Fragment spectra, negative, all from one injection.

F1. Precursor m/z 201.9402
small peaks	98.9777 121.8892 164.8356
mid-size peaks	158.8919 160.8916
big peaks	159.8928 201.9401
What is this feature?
Likely inorganic or metal-containing ion. Elutes at 34.1 min. Energy setting: 21.5.

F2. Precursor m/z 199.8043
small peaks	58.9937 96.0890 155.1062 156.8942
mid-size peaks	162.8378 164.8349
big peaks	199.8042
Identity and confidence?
Likely inorganic or metal-containing ion. Elutes at 34.1 min. Energy setting: 21.5.

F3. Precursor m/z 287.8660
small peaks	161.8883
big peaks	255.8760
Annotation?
Likely inorganic or metal-containing ion. A better scan would help confirm this. Elutes at 34.0 min. Energy setting: 21.5.

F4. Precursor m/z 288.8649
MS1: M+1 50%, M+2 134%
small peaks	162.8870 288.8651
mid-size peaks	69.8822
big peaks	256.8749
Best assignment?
Likely inorganic or metal-containing ion. A better scan would help confirm this. Elutes at 34.0 min. Energy setting: 21.5.

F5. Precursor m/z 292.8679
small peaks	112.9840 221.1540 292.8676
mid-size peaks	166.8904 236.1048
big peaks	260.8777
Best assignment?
Likely inorganic or metal-containing ion. Elutes at 34.1 min. Energy setting: 21.5.

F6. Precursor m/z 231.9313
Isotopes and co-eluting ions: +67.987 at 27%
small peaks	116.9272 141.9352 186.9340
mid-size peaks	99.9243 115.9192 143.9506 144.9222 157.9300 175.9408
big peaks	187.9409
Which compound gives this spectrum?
Likely inorganic or metal-containing ion. Elutes at 34.1 min. Energy setting: 21.5.

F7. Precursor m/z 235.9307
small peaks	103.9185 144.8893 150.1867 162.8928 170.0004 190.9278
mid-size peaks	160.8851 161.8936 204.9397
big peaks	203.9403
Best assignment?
Likely inorganic or metal-containing ion. The spectrum may be mixed. Elutes at 34.1 min. Energy setting: 21.5.

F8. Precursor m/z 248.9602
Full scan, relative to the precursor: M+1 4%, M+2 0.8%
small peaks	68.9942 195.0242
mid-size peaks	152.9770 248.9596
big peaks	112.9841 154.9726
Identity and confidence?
Likely inorganic or metal-containing ion. Elutes at 34.1 min. Energy setting: 21.5.

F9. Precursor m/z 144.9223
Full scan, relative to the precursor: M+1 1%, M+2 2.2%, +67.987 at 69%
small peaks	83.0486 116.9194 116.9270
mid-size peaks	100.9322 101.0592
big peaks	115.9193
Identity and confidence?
Likely inorganic or metal-containing ion. Elutes at 34.1 min. Energy setting: 21.5.

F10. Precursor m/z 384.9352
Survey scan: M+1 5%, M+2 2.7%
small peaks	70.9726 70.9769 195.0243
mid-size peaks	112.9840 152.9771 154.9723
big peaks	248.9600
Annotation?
Likely inorganic or metal-containing ion. Elutes at 34.0 min. Energy setting: 21.5.

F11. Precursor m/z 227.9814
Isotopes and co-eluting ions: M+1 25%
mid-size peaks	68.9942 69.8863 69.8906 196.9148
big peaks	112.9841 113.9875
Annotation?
Likely inorganic or metal-containing ion. Elutes at 34.1 min. Energy setting: 21.5.

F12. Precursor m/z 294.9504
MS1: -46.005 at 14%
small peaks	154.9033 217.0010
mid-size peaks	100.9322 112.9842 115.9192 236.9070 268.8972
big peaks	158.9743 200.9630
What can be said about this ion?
Likely inorganic or metal-containing ion. Elutes at 34.0 min. Energy setting: 21.5.

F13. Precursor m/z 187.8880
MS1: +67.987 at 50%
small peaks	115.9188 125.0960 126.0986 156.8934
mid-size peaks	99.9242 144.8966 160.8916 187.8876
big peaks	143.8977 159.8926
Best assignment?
Likely inorganic or metal-containing ion. Elutes at 34.0 min. Energy setting: 21.5.

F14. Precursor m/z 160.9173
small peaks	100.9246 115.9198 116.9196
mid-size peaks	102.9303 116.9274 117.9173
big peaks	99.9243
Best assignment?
Likely inorganic or metal-containing ion. The spectrum may be mixed. Elutes at 34.0 min. Energy setting: 21.5.

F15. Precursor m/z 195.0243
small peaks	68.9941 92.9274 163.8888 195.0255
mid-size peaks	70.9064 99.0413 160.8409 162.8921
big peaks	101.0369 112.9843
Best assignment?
Likely inorganic or metal-containing ion. The spectrum may be mixed. Elutes at 34.1 min. Energy setting: 21.5.

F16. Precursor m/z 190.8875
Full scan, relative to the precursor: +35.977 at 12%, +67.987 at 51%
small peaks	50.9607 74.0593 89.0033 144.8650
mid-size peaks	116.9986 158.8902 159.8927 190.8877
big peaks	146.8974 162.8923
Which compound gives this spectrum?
Likely inorganic or metal-containing ion. Elutes at 34.0 min. Energy setting: 21.5.

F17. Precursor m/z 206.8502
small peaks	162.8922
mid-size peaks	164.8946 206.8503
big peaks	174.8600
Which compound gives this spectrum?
Likely inorganic or metal-containing ion. Elutes at 34.1 min. Energy setting: 21.5.

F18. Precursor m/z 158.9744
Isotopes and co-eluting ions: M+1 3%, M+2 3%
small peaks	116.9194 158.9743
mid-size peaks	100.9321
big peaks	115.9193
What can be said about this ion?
Likely inorganic or metal-containing ion. Elutes at 34.1 min. Energy setting: 21.5.

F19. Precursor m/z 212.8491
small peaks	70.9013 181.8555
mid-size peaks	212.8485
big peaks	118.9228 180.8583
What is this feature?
Likely inorganic or metal-containing ion. The spectrum may be mixed. Elutes at 34.0 min. Energy setting: 21.5.

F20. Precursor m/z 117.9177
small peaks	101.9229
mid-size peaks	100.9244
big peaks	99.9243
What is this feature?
Likely inorganic or metal-containing ion. A better scan would help confirm this. The spectrum may be mixed. Elutes at 34.0 min. Energy setting: 21.5.

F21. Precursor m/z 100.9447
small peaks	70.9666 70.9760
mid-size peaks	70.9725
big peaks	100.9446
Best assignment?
Likely inorganic or metal-containing ion. A better scan would help confirm this. The spectrum may be mixed. Elutes at 34.1 min. Energy setting: 21.5.

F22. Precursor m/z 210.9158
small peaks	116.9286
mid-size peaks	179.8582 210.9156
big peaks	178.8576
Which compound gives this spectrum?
Likely inorganic or metal-containing ion. The spectrum may be mixed. Elutes at 34.1 min. Energy setting: 21.5.

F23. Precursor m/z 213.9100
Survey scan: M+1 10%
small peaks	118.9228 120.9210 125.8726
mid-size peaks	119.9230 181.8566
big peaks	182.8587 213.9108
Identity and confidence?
Likely inorganic or metal-containing ion. Elutes at 34.0 min. Energy setting: 21.5.

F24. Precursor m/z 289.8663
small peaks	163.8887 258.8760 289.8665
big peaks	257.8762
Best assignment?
Likely inorganic or metal-containing ion. A better scan would help confirm this. Elutes at 34.0 min. Energy setting: 21.5.

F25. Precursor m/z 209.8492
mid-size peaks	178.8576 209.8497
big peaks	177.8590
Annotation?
Likely inorganic or metal-containing ion. Elutes at 34.1 min. Energy setting: 21.5.

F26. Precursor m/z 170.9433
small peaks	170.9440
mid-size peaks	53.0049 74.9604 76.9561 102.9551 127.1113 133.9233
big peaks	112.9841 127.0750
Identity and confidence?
Likely inorganic or metal-containing ion. The spectrum may be mixed. Elutes at 34.1 min. Energy setting: 21.5.

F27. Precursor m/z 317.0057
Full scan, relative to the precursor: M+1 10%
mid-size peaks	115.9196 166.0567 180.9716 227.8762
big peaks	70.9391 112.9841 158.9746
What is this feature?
Likely inorganic or metal-containing ion. Elutes at 34.1 min. Energy setting: 21.5.

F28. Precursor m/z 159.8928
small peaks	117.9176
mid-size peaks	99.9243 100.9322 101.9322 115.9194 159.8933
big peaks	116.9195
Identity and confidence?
Likely inorganic or metal-containing ion. The spectrum may be mixed. Elutes at 34.0 min. Energy setting: 21.5.

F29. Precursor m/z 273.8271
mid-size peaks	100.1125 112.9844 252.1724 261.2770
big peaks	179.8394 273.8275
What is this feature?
Likely inorganic or metal-containing ion. A better scan would help confirm this. Elutes at 34.1 min. Energy setting: 21.5.

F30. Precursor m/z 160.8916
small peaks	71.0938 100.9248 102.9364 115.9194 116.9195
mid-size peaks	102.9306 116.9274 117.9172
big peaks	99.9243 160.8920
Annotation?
Likely inorganic or metal-containing ion. The spectrum may be mixed. Elutes at 34.1 min. Energy setting: 21.5.

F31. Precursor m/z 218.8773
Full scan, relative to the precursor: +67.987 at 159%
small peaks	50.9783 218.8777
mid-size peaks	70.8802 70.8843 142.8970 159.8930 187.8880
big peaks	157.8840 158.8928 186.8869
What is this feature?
Likely inorganic or metal-containing ion. Elutes at 34.0 min. Energy setting: 21.5.

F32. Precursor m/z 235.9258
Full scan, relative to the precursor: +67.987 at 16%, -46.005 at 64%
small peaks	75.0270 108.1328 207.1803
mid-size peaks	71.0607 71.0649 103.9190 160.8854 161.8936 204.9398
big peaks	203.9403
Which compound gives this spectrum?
Likely inorganic or metal-containing ion. Elutes at 34.1 min. Energy setting: 21.5.

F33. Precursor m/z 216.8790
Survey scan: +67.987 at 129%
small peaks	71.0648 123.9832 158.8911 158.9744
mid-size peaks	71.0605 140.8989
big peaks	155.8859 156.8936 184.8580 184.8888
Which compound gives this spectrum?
Likely inorganic or metal-containing ion. Elutes at 34.0 min. Energy setting: 21.5.

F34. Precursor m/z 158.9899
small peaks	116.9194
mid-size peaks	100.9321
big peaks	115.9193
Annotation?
Likely inorganic or metal-containing ion. The spectrum may be mixed. Elutes at 34.1 min. Energy setting: 21.5.

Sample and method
Organism: Solanum lycopersicum
MS platform: Thermo Q Exactive Plus Orbitrap
Sample metadata: extract: isopropanol/chloroform/methanol lipid extraction; strain: Moneymaker; treatment: hypoxia (48 h waterlogging); material: roots; method: C30 reversed phase, negative mode; chromatography: Reversed phase; Thermo Accucore C30 (150 x 2.1mm,2.6um)
Data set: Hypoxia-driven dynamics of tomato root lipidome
